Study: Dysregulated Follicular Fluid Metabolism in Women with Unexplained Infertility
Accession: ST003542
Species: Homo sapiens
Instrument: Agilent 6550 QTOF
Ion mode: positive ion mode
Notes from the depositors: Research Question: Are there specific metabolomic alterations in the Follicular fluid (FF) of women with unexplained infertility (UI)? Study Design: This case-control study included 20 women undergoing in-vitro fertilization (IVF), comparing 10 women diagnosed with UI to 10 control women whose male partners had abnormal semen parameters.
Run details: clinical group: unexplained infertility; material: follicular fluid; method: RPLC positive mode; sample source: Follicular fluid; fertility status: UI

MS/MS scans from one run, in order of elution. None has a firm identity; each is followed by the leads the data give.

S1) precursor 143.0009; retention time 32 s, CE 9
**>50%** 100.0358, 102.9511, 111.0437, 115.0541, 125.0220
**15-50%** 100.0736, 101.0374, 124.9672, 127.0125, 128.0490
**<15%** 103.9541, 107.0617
No confident formula. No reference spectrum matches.

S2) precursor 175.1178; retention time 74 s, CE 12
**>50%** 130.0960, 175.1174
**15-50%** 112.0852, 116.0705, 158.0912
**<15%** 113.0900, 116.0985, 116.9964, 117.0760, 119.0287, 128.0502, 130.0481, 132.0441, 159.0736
[M+H]+ of C6H14N4O2, probably Arginine, NC(N)=NCCCC(N)C(=O)O. Likely class: Carboxylic acids and derivatives. Estimated probability 0.86.
Ranked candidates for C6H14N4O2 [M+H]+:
- Arginine, NC(N)=NCCCC(N)C(=O)O, p=0.86
- none of these, p=0.14
Assigned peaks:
- m/z 116.0705 C5H10NO2+ (*CCCC(N)C(=O)O)
- m/z 130.0960 C5H12N3O+ (CH3NO lost)
- m/z 158.0912 C6H12N3O2+ (NH3 lost)
- m/z 175.1174 C6H15N4O2+ (precursor)

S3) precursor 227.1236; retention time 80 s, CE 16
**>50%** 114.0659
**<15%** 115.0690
Ion formula C8H15N6O2+; adduct and structure open. Estimated probability 0.97.
Assigned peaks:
- m/z 114.0659 C4H8N3O+ (C4H7N3O lost)

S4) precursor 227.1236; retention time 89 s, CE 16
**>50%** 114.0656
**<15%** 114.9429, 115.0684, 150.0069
Ion formula C8H15N6O2+; adduct and structure open. This scan alone may not settle the call. Estimated probability 0.96.
Assigned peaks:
- m/z 114.0656 C4H8N3O+ (C4H7N3O lost)

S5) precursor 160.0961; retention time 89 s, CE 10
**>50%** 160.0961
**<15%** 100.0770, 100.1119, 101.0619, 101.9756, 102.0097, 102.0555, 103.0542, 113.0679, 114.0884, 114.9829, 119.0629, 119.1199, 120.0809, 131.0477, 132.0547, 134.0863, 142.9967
Ion formula probably C7H14NO3+.

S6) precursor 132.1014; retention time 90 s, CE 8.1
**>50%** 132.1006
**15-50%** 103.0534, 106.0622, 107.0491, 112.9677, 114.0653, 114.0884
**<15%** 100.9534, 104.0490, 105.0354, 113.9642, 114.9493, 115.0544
Ion formula probably C6H14NO2+. The spectrum may be mixed.

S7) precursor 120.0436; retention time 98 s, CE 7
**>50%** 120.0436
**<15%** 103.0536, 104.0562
Ion formula C7H6NO+; adduct and structure open. This ion alone may not settle the call.

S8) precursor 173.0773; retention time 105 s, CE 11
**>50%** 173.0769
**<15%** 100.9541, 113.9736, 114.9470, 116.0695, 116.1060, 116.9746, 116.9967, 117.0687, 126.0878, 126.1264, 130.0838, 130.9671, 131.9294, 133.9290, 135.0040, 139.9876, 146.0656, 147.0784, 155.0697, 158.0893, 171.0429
Mass differences fit HCN to 146.0656. Fragments with one fitting formula: 116.0695 C5H10NO2+. No confident formula. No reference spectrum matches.

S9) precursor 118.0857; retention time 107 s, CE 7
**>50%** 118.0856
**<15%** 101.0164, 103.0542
Ion formula probably C5H12NO2+.

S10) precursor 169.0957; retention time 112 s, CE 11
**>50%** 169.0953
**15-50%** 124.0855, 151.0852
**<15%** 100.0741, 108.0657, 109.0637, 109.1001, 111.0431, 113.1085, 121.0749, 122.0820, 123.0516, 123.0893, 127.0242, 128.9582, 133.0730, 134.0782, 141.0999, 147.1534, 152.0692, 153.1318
Ion formula probably C8H13N2O2+. Estimated probability 0.73.
Assigned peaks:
- m/z 100.0741 C5H10NO+ (C3H3NO lost)
- m/z 109.0637 C7H9O+ (CH4N2O lost)
- m/z 111.0431 C6H7O2+ (C2H6N2 lost)
- m/z 121.0749 C7H9N2+ (CH4O2 lost)
- m/z 151.0852 C8H11N2O+ (H2O lost)
- m/z 152.0692 C8H10NO2+ (NH3 lost)
- m/z 169.0953 C8H13N2O2+ (precursor)

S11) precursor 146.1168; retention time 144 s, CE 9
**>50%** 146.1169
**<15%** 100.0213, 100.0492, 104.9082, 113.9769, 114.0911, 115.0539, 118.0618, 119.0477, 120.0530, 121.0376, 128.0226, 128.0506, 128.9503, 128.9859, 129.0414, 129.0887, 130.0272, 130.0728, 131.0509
Ion formula probably C7H16NO2+.

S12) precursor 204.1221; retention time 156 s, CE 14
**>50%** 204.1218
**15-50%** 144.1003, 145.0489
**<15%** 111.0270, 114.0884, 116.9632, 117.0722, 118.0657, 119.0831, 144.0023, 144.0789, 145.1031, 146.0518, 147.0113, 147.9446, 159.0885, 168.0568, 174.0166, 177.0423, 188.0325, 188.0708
Ion formula C9H18NO4+; adduct and structure open.

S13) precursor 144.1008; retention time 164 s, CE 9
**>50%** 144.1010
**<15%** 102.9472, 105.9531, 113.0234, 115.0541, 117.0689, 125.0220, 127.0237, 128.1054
No confident formula. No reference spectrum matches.

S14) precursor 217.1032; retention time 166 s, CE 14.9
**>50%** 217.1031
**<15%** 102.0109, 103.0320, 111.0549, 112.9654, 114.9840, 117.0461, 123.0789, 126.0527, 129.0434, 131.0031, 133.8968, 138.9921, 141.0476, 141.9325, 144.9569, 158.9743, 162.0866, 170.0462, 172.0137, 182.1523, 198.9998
No confident formula. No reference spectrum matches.

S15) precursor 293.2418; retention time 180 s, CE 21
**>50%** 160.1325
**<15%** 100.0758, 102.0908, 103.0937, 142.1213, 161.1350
[M+H]+ of C14H32N2O4, probably Edetol, CC(O)CN(CCN(CC(C)O)CC(C)O)CC(C)O. Likely class: Organonitrogen compounds. Estimated probability 0.78.
Ranked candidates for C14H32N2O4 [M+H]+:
- Edetol, CC(O)CN(CCN(CC(C)O)CC(C)O)CC(C)O, p=0.78
- none of these, p=0.22
Assigned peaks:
- m/z 102.0908 C5H12NO+ (C9H21NO3 lost)
- m/z 142.1213 C8H16NO+ (C6H17NO3 lost)
- m/z 160.1325 C8H18NO2+ (*CCN(CC(C)O)CC(C)O)

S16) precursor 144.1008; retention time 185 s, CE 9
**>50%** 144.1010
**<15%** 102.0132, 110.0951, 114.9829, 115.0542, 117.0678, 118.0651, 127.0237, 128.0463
Ion formula probably C7H14NO2+.

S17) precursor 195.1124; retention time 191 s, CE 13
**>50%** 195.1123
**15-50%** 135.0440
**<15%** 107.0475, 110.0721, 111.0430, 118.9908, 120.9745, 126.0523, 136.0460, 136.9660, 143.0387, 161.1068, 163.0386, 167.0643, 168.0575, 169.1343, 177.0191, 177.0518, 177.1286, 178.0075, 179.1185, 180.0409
Ion formula probably C10H15N2O2+. This spectrum alone may not be enough to confirm it. Estimated probability 0.63.
Assigned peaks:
- m/z 107.0475 C7H7O+ (C3H8N2O lost)
- m/z 111.0430 C6H7O2+ (C4H8N2 lost)
- m/z 135.0440 C8H7O2+ (C2H8N2 lost)
- m/z 195.1123 C10H15N2O2+ (precursor)

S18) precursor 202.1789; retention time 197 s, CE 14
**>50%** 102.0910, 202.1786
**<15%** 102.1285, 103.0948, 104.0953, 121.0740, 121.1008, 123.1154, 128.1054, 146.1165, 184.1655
[M+H]+ of C11H23NO2, probably 4-Hydroxy-1-(2-hydroxyethyl)-2,2,6,6-tetramethylpiperidine, CC1(C)CC(O)CC(C)(C)N1CCO. Likely class: Piperidines. Estimated probability 0.71.
Ranked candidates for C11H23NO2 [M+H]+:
- 4-Hydroxy-1-(2-hydroxyethyl)-2,2,6,6-tetramethylpiperidine, CC1(C)CC(O)CC(C)(C)N1CCO, p=0.71
- 1-(2-hydroxyethyl)-2,2,5,6-tetramethylpiperidin-4-ol, CC1C(O)CC(C)(C)N(CCO)C1C, p=0.03
- none of these, p=0.26
Assigned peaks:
- m/z 102.0910 C5H12NO+ (C6H12O lost)
- m/z 146.1165 C7H16NO2+ (C4H8 lost)
- m/z 202.1786 C11H24NO2+ (precursor)

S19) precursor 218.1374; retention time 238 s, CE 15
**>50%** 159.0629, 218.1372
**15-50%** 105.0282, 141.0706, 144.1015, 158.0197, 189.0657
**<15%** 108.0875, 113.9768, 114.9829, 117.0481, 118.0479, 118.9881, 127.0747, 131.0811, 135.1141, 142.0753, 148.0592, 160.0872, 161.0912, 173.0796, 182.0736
Ion formula probably C10H20NO4+. Much of the strong signal is not assigned to this ion.

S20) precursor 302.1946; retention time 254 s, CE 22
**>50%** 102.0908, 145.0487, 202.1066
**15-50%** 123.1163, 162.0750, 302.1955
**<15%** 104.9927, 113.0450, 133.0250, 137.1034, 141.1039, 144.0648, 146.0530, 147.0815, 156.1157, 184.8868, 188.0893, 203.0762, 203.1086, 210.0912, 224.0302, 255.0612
[M+H]+ of C15H27NO5; best candidate, uncertain: CC1(C)CC(O)CC(C)(C)N1CCOC(=O)CCC(=O)O. Estimated probability 0.56.
Ranked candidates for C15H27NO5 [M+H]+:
- CC1(C)CC(O)CC(C)(C)N1CCOC(=O)CCC(=O)O, p=0.56
- CC1(C)CC(OC(=O)CCC(=O)O)CC(C)(C)N1CCO, p=0.05
- none of these, p=0.39
Assigned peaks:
- m/z 102.0908 C5H12NO+
- m/z 123.1163 C9H15+ (C6H13NO5 lost)
- m/z 145.0487 C6H9O4+ (C9H19NO lost)
- m/z 162.0750 C6H12NO4+ (C9H16O lost)
- m/z 202.1066 C9H16NO4+ (C6H12O lost)
- m/z 302.1955 C15H28NO5+ (precursor)

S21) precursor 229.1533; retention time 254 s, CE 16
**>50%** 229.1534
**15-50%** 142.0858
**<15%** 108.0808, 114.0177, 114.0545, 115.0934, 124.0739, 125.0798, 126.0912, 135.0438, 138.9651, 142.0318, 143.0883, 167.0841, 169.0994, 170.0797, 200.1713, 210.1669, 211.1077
Ion formula probably C11H21N2O3+. This spectrum alone may not be enough to confirm it. Estimated probability 0.72.
Ranked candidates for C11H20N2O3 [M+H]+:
- Tmap, CC(C(=O)N1CCCC1C(=O)[O-])[N+](C)(C)C, p=0.44
- none of these, p=0.56
Assigned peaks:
- m/z 114.0545 C5H8NO2+ (C6H13NO lost)
- m/z 124.0739 C7H10NO+ (C4H11NO2 lost)
- m/z 142.0858 C7H12NO2+ (C4H9NO lost)
- m/z 170.0797 C8H12NO3+ (C3H9N lost)
- m/z 229.1534 C11H21N2O3+ (precursor)

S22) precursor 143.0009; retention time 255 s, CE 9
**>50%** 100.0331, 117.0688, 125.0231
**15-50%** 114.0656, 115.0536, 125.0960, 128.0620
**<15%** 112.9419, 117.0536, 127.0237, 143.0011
No confident formula. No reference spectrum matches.
